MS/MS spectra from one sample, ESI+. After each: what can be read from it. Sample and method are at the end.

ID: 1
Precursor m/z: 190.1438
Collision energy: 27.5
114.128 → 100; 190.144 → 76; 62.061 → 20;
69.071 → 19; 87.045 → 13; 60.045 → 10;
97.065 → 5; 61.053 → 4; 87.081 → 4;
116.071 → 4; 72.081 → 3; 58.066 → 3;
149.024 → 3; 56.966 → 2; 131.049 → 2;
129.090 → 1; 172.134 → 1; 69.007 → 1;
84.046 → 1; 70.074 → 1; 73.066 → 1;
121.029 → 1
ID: C9H20NO3+; most likely C9H19NO3 as [M+H]+. No structure assigned. Class: Carboxylic acids and derivatives.
Annotated peaks: m/z 60.045 C2H6NO+; m/z 62.061 C2H8NO+; m/z 69.071 C5H9+; m/z 87.045 C4H7O2+; m/z 97.065 C6H9O+; m/z 114.128 C7H16N+; m/z 190.144 precursor

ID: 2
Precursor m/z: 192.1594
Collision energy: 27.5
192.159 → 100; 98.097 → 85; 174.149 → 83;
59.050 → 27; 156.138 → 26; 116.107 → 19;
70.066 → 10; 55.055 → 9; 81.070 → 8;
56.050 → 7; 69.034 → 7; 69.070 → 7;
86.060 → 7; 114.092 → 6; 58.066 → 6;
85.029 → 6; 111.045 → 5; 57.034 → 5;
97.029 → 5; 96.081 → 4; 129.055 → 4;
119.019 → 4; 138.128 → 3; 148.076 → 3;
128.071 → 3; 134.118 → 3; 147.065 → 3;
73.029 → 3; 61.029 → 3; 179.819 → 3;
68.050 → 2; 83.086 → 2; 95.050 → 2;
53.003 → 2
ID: [M+H]+ of C9H21NO3, probably Triisopropanolamine, CC(O)CN(CC(C)O)CC(C)O. Class: Organonitrogen compounds.
Annotated peaks: m/z 55.055 C4H7+; m/z 56.050 C3H6N+; m/z 57.034 C3H5O+; m/z 58.066 C3H8N+; m/z 59.050 C3H7O+; m/z 69.034 C4H5O+; m/z 69.070 C5H9+; m/z 70.066 C4H8N+; m/z 81.070 C6H9+; m/z 85.029 C4H5O2+; m/z 86.060 C4H8NO+; m/z 96.081 C6H10N+; m/z 98.097 C6H12N+; m/z 114.092 C6H12NO+; m/z 116.107 C6H14NO+; m/z 156.138 C9H18NO+; m/z 174.149 C9H20NO2+; m/z 192.159 precursor
Candidates for C9H21NO3 [M+H]+, with the chance of each: Triisopropanolamine, CC(O)CN(CC(C)O)CC(C)O (0.87); something else (0.13)

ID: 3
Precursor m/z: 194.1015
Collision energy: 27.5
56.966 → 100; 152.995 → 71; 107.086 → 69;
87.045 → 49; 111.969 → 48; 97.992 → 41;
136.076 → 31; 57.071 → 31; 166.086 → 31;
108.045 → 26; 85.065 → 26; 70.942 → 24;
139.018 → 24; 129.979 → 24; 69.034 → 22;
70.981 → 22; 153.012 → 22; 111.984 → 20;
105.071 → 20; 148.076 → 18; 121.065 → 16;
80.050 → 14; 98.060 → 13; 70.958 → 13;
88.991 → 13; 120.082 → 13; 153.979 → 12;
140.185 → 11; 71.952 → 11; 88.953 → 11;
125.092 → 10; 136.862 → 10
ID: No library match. No confident formula. Low-mass fragments fit 107.086 C8H11+, 87.045 C4H7O2+.

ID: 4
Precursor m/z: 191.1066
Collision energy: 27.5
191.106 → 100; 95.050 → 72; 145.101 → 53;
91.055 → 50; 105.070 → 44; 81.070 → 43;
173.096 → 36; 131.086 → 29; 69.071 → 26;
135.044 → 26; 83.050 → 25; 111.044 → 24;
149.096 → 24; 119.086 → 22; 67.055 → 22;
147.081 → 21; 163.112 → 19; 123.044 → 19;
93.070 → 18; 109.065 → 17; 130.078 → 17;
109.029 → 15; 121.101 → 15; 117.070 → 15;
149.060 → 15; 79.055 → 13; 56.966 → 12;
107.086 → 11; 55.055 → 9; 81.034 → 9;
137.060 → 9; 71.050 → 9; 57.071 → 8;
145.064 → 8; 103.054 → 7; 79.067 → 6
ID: Tentatively CCC=Cc1oc(O)c2c1CCC=C2 (C12H14O2, [M+H]+).
Annotated peaks: m/z 55.055 C4H7+; m/z 57.071 C4H9+; m/z 67.055 C5H7+; m/z 69.071 C5H9+; m/z 71.050 C4H7O+; m/z 79.055 C6H7+; m/z 81.034 C5H5O+; m/z 81.070 C6H9+; m/z 83.050 C5H7O+; m/z 91.055 C7H7+; m/z 93.070 C7H9+; m/z 95.050 C6H7O+; m/z 103.054 C8H7+; m/z 105.070 C8H9+; m/z 107.086 C8H11+; m/z 109.029 C6H5O2+; m/z 109.065 C7H9O+; m/z 111.044 C6H7O2+; m/z 117.070 C9H9+; m/z 119.086 C9H11+; m/z 121.101 C9H13+; m/z 123.044 C7H7O2+; m/z 130.078 C10H10+•; m/z 131.086 C10H11+; m/z 135.044 C8H7O2+; m/z 137.060 C8H9O2+; m/z 145.064 C10H9O+; m/z 145.101 C11H13+; m/z 147.081 C10H11O+; m/z 149.060 C9H9O2+; m/z 149.096 C10H13O+; m/z 163.112 C11H15O+; m/z 173.096 C12H13O+; m/z 191.106 precursor
Candidates for C12H14O2 [M+H]+, with the chance of each: CCC=Cc1oc(O)c2c1CCC=C2 (0.69); something else (0.31)

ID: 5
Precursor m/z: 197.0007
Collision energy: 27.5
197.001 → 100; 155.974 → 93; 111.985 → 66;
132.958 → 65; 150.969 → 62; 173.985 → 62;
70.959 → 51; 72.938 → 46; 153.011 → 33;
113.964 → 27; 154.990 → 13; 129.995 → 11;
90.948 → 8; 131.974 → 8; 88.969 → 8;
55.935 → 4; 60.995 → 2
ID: Likely inorganic or metal-containing ion.

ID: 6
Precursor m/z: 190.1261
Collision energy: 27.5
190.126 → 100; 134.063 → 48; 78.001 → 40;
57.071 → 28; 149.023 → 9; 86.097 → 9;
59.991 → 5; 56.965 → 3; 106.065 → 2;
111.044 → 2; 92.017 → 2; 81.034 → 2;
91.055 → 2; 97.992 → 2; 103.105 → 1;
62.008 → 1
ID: C9H20NOS+; most likely C9H19NOS as [M+H]+. No structure assigned.
Annotated peaks: m/z 57.071 C4H9+; m/z 59.991 CH2NS+; m/z 78.001 CH4NOS+; m/z 86.097 C5H12N+; m/z 92.017 C2H6NOS+; m/z 134.063 C5H12NOS+; m/z 190.126 precursor

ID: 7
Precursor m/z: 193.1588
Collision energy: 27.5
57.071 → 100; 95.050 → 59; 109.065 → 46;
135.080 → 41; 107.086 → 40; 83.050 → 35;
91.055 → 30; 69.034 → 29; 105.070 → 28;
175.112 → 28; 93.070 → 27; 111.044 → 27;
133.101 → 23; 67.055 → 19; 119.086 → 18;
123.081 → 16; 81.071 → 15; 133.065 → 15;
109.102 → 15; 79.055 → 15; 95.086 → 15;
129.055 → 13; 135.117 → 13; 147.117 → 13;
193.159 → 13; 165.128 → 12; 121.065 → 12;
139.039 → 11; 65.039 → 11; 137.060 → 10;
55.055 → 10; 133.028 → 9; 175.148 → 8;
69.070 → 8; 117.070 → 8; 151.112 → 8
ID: C13H21O+; most likely C13H20O as [M+H]+. No structure assigned.
Annotated peaks: m/z 55.055 C4H7+; m/z 57.071 C4H9+; m/z 65.039 C5H5+; m/z 67.055 C5H7+; m/z 69.034 C4H5O+; m/z 69.070 C5H9+; m/z 79.055 C6H7+; m/z 81.071 C6H9+; m/z 83.050 C5H7O+; m/z 91.055 C7H7+; m/z 93.070 C7H9+; m/z 95.050 C6H7O+; m/z 95.086 C7H11+; m/z 105.070 C8H9+; m/z 107.086 C8H11+; m/z 109.065 C7H9O+; m/z 109.102 C8H13+; m/z 119.086 C9H11+; m/z 121.065 C8H9O+; m/z 123.081 C8H11O+; m/z 133.101 C10H13+; m/z 135.080 C9H11O+; m/z 135.117 C10H15+; m/z 147.117 C11H15+; m/z 151.112 C10H15O+; m/z 165.128 C11H17O+; m/z 175.148 C13H19+; m/z 193.159 precursor
Candidates for C13H20O [M+H]+, with the chance of each: pseudoionone, CC(=O)C=CC=C(C)CCC=C(C)C (0.16); something else (0.84)

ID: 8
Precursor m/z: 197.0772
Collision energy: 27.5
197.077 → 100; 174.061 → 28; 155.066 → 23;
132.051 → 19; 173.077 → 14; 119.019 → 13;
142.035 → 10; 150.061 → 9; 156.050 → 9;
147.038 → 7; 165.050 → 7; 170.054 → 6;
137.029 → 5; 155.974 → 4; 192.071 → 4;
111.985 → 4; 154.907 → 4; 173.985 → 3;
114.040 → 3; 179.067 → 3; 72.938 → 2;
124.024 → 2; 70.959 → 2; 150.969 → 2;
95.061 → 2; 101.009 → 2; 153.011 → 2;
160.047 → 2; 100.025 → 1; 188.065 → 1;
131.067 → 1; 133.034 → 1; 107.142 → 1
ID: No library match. No confident formula. Mass differences fit C2H2O to 155.066.

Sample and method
Species named by the depositors: Ginkgo biloba
Instrument: Q Exactive
Dataset: Reference metabolome of Ginkgo biloba, several tissues, redundant spectra removed
